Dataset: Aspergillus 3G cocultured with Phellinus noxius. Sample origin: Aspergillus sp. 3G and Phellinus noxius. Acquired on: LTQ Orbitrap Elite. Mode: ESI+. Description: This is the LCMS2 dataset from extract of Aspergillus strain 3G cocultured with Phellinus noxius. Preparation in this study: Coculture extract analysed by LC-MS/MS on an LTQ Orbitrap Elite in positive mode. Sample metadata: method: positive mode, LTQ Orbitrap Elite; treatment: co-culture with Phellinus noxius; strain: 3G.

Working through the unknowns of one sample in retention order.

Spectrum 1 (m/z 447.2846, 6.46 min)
strong (>30%): 307.1299 [C18H20NaO3+] 404.2679 [C26H37NaO2+•] 417.2393 [C26H34NaO3+ loss of C2H6] 432.2627 [C27H37NaO3+•]
medium (5-30%): 308.1340 338.2492 339.2249 347.1971 [C22H28NaO2+] 389.2098 418.2430 429.2737 433.2648
weak (<5%): 207.0981 279.1003 280.1059 292.1078 305.1162 319.2251 338.2217 377.2123 389.2484 400.3210 428.3647
Assignment: Tentative composition C28H40NaO3+.

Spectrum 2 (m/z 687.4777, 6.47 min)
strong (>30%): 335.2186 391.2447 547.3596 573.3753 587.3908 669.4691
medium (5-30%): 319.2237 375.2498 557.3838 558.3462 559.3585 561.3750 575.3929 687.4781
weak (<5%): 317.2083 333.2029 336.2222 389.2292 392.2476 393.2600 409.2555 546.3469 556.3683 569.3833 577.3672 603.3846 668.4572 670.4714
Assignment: Formula candidates: C39H68NaO8+ (score 0.72, explains 84%). Top candidate: [M+Na]+ of C39H68O8. Under C39H68NaO8+: peaks explained: 669.4691 C39H66NaO7+, 603.3846 C33H56NaO8+, 587.3908 C33H56NaO7+, 575.3929 C34H55O7+, 573.3753 C32H54NaO7+, 561.3750 C31H54NaO7+, 559.3585 C31H52NaO7+, 547.3596 C30H52NaO7+, 391.2447 C21H36NaO5+, 375.2498 C21H36NaO4+, 335.2186 C18H32NaO4+, 319.2237 C18H32NaO3+. Losses from the precursor: H2O to 669.4691.

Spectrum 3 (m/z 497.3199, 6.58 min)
strong (>30%): 465.2960 [C25H41N2O6+ loss of CH4O]
medium (5-30%): 370.2430 447.2856 [C25H39N2O5+ loss of CH6O2] 479.3057
weak (<5%): 356.2269 422.2729 425.4440 431.2908 437.2988 461.3046 478.2934 479.4923
Assignment: Tentative composition C26H45N2O7+.

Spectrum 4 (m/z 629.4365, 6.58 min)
strong (>30%): 317.2081 [C18H30NaO3+] 335.2186 [C18H32NaO4+] 489.3179 [C27H46NaO6+]
medium (5-30%): 333.2032 [C18H30NaO4+] 503.3333 [C28H48NaO6+] 515.3332 [C29H48NaO6+] 529.3490 [C30H50NaO6+] 611.2983 611.4271 [C36H60NaO6+ loss of H2O]
weak (<5%): 318.2128 334.2069 370.2451 457.3284 474.3800 557.3795 571.2685 610.4158 629.4364 [precursor]
Assignment: C36H62NaO7+; most likely C36H62O7 as [M+Na]+. No structure assigned.

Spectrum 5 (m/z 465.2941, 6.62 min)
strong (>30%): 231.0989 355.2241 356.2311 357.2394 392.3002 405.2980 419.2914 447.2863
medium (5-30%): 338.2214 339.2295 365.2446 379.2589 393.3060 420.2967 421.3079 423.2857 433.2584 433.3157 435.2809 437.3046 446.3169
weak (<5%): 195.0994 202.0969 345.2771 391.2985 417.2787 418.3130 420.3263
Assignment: Formula candidates: C23H46O7P+ (score 0.58, explains 71%). Top candidate: [M+H]+ of C23H45O7P. Under C23H46O7P+: fragment formulas: 447.2863 C23H44O6P+, 423.2857 C21H44O6P+, 421.3079 C22H46O5P+, 419.2914 C22H44O5P+, 365.2446 C18H38O5P+, 357.2394 C16H38O6P+, 355.2241 C16H36O6P+, 339.2295 C16H36O5P+, 231.0989 C7H20O6P+. Losses from the precursor: CH2O2 to 419.2914.

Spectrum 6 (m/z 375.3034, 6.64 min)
strong (>30%): 249.1634 [C19H21+] 251.1789 [C19H23+]
medium (5-30%): 157.1009 [C12H13+] 195.1164 [C15H15+] 197.1323 [C15H17+] 209.1320 [C16H17+] 211.1477 [C16H19+] 223.1478 [C17H19+] 225.1633 [C17H21+] 235.1477 [C18H19+] 250.1711 [C19H22+•] 263.1788 [C20H23+] 277.1945 [C21H25+ loss of C7H14] 291.2101 [C22H27+ loss of C6H12] 305.2257 [C23H29+ loss of C5H10]
weak (<5%): 183.1165 199.1478 207.1169 221.1317 [C17H17+] 234.1402 237.1633 319.2410 360.2812
Assignment: Composition C28H39+; not identified further. A better scan would help confirm this.

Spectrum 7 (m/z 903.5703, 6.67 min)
strong (>30%): 463.2813 [C28H40NaO4+] 464.2850
weak (<5%): 355.2230 356.2274 621.4820 623.4928
Assignment: Tentative composition C56H80NaO8+. This ion alone may not settle the call.

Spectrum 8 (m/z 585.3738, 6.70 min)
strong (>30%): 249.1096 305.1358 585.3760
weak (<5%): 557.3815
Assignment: Formula candidates: C33H54NaO7+ (score 0.47, explains 94%).

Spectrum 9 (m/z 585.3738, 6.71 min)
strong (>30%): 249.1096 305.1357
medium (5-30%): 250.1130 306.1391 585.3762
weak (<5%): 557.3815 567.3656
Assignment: Formula candidates: C33H54NaO7+ (score 0.64, explains 90%). Top candidate: [M+Na]+ of C33H54O7. Under C33H54NaO7+: assigned ions: 305.1357 C15H22NaO5+, 249.1096 C12H18NaO4+.

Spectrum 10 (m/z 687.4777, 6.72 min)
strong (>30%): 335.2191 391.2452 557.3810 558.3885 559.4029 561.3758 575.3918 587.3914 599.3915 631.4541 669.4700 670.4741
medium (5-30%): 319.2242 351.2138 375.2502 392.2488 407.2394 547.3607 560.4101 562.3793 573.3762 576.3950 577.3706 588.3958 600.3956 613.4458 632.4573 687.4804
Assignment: Losses from the precursor: H2O to 669.4700.

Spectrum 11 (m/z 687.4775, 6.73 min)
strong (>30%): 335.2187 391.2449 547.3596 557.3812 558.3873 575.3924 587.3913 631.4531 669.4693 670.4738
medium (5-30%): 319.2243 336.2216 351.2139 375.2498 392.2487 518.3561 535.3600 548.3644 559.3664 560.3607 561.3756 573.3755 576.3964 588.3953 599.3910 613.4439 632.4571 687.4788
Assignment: Losses from the precursor: H2O to 669.4693.

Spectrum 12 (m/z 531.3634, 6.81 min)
strong (>30%): 195.0988 [C9H16NaO3+] 251.1250 [C12H20NaO4+] 359.2550 [C21H36NaO3+]
medium (5-30%): 337.2733 [C21H37O3+] 531.3581
weak (<5%): 221.1145 277.1403 [C14H22NaO4+]
Assignment: Tentative composition C30H52NaO6+.

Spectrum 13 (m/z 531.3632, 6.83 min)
strong (>30%): 195.0988 [C9H16NaO3+] 251.1250 [C12H20NaO4+] 359.2551 [C21H36NaO3+]
medium (5-30%): 337.2733 [C21H37O3+] 531.3636 [precursor]
weak (<5%): 303.2286 390.1647
Assignment: Tentative composition C30H52NaO6+.

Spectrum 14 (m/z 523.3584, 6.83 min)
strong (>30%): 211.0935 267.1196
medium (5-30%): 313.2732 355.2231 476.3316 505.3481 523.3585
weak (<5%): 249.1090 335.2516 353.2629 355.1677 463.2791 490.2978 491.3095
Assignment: No confident match or formula.

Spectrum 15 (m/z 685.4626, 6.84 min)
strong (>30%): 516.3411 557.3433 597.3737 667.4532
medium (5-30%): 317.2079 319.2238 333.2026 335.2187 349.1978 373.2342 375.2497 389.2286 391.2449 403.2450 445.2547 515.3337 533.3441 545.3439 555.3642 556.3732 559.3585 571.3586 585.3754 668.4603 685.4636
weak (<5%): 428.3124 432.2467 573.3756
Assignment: Formula candidates: C39H66NaO8+ (score 0.47, explains 100%). Losses from the precursor: H2O to 667.4532.

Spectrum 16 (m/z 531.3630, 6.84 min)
strong (>30%): 195.0991 [C9H16NaO3+] 251.1253 [C12H20NaO4+]
medium (5-30%): 196.1024 252.1288 337.2738 [C21H37O3+] 359.2554 [C21H36NaO3+]
weak (<5%): 229.1431 303.2293 [C18H32NaO2+] 338.2783 360.2589 418.3296
Assignment: Tentative composition C30H52NaO6+.

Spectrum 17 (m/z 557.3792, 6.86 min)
strong (>30%): 221.1147 [C11H18NaO3+] 277.1410 [C14H22NaO4+] 557.3810 [precursor]
medium (5-30%): 337.2737 [C21H37O3+]
weak (<5%): 359.2559 [C21H36NaO3+] 539.3700
Assignment: C32H54NaO6+; most likely C32H54O6 as [M+Na]+. No structure assigned.

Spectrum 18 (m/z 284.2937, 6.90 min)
strong (>30%): 88.0752 [C4H10NO+] 102.0909 [C5H12NO+] 116.1065 [C6H14NO+] 284.2939 [precursor]
medium (5-30%): 93.0697 [C7H9+] 95.0852 [C7H11+] 100.0755 [C5H10NO+] 107.0849 [C8H11+] 109.1011 [C8H13+] 121.1003 [C9H13+] 130.1223 [C7H16NO+] 135.1167 [C10H15+] 144.1378 [C8H18NO+] 149.1322 [C11H17+] 158.1536 [C9H20NO+] 172.1692 [C10H22NO+] 186.1846 [C11H24NO+ loss of C7H14] 200.2007 [C12H26NO+ loss of C6H12] 214.2162 [C13H28NO+ loss of C5H10] 228.2311 [C14H30NO+ loss of C4H8] 242.2466 [C15H32NO+ loss of C3H6]
weak (<5%): 97.0645 97.1006 [C7H13+] 111.0802 111.1171 114.0916 [C6H12NO+] 125.0967 256.2632
Assignment: C18H38NO+; most likely C18H37NO as [M+H]+. No structure assigned.
Possible structures for C18H37NO [M+H]+ (probability): Dodecanamide, N-hexyl-, CCCCCCCCCCCC(=O)NCCCCCC (0.10) | N-heptylundecanamide, CCCCCCCCCCC(=O)NCCCCCCC (0.04) | amylamine-C13:0, CCCCCCCCCCCCC(=O)NCCCCC (0.04) | not listed (0.82)

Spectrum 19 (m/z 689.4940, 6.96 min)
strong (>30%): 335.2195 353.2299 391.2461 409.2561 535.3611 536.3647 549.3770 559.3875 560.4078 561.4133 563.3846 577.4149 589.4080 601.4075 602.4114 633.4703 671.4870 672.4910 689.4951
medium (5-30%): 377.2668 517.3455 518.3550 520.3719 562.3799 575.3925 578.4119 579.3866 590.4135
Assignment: Formula candidates: C40H66N4NaO4+ (score 0.11, explains 76%). Losses from the precursor: H2O to 671.4870.
